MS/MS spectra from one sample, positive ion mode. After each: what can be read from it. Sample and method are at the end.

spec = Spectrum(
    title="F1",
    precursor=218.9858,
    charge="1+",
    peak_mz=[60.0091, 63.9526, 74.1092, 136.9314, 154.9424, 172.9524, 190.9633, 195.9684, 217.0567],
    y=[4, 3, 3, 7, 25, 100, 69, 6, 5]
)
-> Reads as inorganic or metal-containing ion. Confidence 0.80. Eluted at 28.5 min.

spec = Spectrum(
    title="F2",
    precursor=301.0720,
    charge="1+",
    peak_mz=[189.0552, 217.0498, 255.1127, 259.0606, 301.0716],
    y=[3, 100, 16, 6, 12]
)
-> Unassigned. Eluted at 27.7 min.

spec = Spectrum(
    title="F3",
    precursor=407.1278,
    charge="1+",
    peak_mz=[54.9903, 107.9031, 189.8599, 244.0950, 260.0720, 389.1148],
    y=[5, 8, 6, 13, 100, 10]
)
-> No confident match or formula. Eluted at 28.2 min.

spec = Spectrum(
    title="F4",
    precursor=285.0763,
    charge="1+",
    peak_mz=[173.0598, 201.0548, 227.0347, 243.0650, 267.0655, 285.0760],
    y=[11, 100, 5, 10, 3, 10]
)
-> Unknown. Eluted at 27.8 min.

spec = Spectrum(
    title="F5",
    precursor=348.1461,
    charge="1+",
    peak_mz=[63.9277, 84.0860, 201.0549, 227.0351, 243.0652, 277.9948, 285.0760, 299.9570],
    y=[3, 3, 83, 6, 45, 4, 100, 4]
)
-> Not annotated. Eluted at 28.0 min.

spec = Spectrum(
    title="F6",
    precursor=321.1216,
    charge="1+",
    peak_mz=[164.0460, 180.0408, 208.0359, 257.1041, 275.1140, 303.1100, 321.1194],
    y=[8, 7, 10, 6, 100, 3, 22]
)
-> No confident match or formula. Eluted at 28.2 min.

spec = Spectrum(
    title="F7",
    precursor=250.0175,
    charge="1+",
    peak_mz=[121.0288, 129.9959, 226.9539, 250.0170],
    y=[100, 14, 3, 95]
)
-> Not annotated. Eluted at 27.9 min.

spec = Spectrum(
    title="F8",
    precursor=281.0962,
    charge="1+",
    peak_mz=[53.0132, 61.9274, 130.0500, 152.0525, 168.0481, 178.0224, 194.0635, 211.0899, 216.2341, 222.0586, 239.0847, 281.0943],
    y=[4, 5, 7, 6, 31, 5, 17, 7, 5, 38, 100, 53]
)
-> Unassigned. Eluted at 27.8 min.

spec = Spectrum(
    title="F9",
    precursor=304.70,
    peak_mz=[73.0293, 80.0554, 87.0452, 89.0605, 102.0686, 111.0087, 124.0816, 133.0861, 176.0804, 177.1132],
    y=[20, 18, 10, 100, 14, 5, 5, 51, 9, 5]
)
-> Fragments with one fitting formula: 89.0605 C4H9O2+, 87.0452 C4H7O2+, 73.0293 C3H5O2+. Eluted at 27.6 min.

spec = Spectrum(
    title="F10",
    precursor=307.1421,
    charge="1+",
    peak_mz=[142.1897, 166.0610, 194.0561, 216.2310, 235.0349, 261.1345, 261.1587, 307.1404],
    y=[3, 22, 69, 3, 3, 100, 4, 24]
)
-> No annotation. Eluted at 28.2 min.

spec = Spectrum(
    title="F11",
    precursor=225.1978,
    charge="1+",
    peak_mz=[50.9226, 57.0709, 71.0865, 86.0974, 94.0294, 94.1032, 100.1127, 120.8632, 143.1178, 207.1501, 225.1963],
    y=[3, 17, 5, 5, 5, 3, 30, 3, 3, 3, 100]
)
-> Fragments with one fitting formula: 100.1127 C6H14N+, 86.0974 C5H12N+, 71.0865 C5H11+, 57.0709 C4H9+. Eluted at 28.5 min.

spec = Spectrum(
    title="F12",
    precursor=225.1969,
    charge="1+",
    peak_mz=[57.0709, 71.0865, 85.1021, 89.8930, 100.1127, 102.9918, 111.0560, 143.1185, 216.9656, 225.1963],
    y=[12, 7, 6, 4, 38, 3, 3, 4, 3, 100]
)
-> Fragments with one fitting formula: 111.0560 C5H7N2O+, 100.1127 C6H14N+, 85.1021 C6H13+, 71.0865 C5H11+, 57.0709 C4H9+. Eluted at 27.8 min.

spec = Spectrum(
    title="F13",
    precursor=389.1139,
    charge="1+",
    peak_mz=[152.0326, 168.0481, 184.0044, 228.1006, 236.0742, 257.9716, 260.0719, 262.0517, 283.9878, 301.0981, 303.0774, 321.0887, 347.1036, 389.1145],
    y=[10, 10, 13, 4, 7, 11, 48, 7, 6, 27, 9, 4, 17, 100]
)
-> No annotation. Eluted at 27.6 min.

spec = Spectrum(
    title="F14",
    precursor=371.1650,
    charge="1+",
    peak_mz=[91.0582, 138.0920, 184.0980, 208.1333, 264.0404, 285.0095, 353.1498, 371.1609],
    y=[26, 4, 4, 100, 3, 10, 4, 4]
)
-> Unknown. Eluted at 28.0 min.

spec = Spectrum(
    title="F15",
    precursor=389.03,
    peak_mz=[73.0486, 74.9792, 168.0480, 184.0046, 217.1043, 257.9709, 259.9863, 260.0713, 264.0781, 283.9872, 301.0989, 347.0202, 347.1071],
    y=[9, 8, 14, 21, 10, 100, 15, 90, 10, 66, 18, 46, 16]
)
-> No annotation. Eluted at 27.7 min.

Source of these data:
Organism or sample type: Streptomyces coelicolor
MS platform: Diones UltiMate 3000
Preparation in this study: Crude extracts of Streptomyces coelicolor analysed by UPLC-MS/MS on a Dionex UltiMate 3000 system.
Dataset: Streptomyces data August 2019
MassIVE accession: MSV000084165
